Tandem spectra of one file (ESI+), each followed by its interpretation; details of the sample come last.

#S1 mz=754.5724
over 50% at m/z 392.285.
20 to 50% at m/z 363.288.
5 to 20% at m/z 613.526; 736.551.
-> The ion is C43H81NO7P+. RT 1334 s.

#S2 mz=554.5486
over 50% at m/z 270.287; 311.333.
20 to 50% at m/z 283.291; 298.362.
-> Best ion formula, uncertain: C35H72NO3+. This scan alone may not settle the call. RT 1433 s.

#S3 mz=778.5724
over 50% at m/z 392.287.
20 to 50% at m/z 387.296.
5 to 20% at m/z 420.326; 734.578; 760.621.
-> Best ion formula, uncertain: C45H81NO7P+. This scan alone may not settle the call. RT 1334 s.

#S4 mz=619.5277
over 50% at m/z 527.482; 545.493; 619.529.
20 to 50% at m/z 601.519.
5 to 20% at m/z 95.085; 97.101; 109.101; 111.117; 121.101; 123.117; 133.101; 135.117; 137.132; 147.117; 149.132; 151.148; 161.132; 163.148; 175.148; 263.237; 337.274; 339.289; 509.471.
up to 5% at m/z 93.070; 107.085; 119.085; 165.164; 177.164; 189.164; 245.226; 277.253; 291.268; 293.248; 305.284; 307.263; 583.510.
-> C39H71O5+; most likely C39H70O5 as [M+H]+. No structure assigned. RT 1339 s.
Peaks:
619.529 C39H71O5+ precursor
601.519 C39H69O4+
583.510 C39H67O3+
545.493 C36H65O3+
527.482 C36H63O2+
509.471 C36H61O+
339.289 C21H39O3+
337.274 C21H37O3+
307.263 C20H35O2+
305.284 C21H37O+
293.248 C19H33O2+
291.268 C20H35O+
277.253 C19H33O+
263.237 C18H31O+
245.226 C18H29+
189.164 C14H21+
177.164 C13H21+
175.148 C13H19+
165.164 C12H21+
163.148 C12H19+
161.132 C12H17+
151.148 C11H19+
149.132 C11H17+
147.117 C11H15+
137.132 C10H17+
135.117 C10H15+
133.101 C10H13+
123.117 C9H15+
121.101 C9H13+
119.085 C9H11+
111.117 C8H15+
109.101 C8H13+
107.085 C8H11+
97.101 C7H13+
95.085 C7H11+
93.070 C7H9+

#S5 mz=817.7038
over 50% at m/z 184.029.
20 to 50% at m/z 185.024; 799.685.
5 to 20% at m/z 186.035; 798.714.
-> Probably SM 42:1;O2, C47H95N2O6P, as [M+H]+. The selected precursor is its M+2 isotope peak. RT 1446 s.

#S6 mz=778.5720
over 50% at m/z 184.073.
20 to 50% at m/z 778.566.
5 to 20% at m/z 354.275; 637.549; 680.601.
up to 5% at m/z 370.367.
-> Best ion formula, uncertain: C45H81NO7P+. RT 1290 s.
Peaks:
778.566 C45H81NO7P+ precursor
370.367 C23H48NO2+
184.073 C5H15NO4P+

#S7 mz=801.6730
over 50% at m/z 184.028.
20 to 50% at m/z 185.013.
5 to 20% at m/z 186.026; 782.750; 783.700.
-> Probably SM 41:2;O2, C46H91N2O6P, as [M+H]+. The selected precursor is its M+2 isotope peak. RT 1344 s.

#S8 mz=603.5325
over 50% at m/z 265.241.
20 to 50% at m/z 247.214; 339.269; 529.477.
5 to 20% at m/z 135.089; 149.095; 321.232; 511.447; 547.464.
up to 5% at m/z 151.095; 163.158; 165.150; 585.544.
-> Best ion formula, uncertain: C39H71O4+. This scan alone may not settle the call. Much of the strong signal is not assigned to this ion. RT 1392 s.

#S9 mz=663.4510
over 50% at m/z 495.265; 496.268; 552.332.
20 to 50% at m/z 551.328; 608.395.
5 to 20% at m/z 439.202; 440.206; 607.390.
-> [M+H]+ of C42H63O4P, probably Tris(2,4-di-tert-butylphenyl)phosphate, CC(C)(C)c1ccc(OP(=O)(Oc2ccc(C(C)(C)C)cc2C(C)(C)C)Oc2ccc(C(C)(C)C)cc2C(C)(C)C)c(C(C)(C)C)c1. RT 1273 s.

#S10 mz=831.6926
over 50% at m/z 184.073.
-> C47H96N2O7P+; most likely C47H95N2O7P as [M+H]+. No structure assigned. RT 1341 s.
Peaks:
184.073 C5H15NO4P+

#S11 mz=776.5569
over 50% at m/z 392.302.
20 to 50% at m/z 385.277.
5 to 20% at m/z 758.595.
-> Best ion formula, uncertain: C45H79NO7P+. RT 1284 s.

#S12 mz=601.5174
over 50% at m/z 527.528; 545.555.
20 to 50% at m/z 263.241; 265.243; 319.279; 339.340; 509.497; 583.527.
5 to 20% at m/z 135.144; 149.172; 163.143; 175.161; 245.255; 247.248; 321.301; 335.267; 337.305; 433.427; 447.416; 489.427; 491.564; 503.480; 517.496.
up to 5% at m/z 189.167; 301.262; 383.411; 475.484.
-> Best ion formula, uncertain: C39H69O4+. Much of the strong signal is not assigned to this ion. RT 1339 s.

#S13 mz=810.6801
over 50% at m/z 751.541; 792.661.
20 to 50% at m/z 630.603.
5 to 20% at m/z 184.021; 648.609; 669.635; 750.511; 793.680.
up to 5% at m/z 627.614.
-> Best ion formula, uncertain: C48H92NO8+. RT 1409 s.

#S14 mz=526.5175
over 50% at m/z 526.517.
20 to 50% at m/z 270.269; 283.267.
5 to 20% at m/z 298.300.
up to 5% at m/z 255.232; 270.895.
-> The ion is C33H68NO3+. This scan alone may not settle the call. RT 1365 s.

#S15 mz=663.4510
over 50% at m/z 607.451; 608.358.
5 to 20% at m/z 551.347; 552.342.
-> The ion is C42H64O4P+. This scan alone may not settle the call. Much of the strong signal is not assigned to this ion. RT 1274 s.

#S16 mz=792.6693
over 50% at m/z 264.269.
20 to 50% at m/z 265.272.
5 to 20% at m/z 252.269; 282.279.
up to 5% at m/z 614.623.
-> A weak lead: HexCer 42:2;O2, C48H91NO8, [M+H-H2O]+. RT 1396 s.
Peaks:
614.623 C42H80NO+
282.279 C18H36NO+
264.269 C18H34N+
252.269 C17H34N+

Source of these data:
Species: Homo sapiens
Study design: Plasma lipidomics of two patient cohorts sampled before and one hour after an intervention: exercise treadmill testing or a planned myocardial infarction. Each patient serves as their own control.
Material: plasma
Method: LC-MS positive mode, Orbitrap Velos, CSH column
Extract: modified Folch chloroform/methanol
Dataset: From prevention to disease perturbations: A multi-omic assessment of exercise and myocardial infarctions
